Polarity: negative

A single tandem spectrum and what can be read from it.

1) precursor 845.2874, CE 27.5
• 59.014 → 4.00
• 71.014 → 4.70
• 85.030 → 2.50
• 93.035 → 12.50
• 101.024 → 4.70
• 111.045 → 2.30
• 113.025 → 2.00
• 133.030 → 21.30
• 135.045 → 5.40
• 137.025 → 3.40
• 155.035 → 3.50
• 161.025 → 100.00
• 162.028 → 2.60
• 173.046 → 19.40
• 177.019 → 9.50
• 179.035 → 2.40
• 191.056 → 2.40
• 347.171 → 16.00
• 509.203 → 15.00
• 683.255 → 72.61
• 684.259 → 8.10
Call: Tentative composition C41H49O19-. Estimated probability 0.84.
Annotated peaks: 683.255 = C32H43O16- | 509.203 = C25H33O11- | 347.171 = C16H27O8- | 177.019 = C9H5O4- | 173.046 = C7H9O5- | 161.025 = C9H5O3- | 135.045 = C8H7O2- | 133.030 = C8H5O2- | 101.024 = C4H5O3- | 93.035 = C6H5O- | 71.014 = C3H3O2- | 59.014 = C2H3O2-
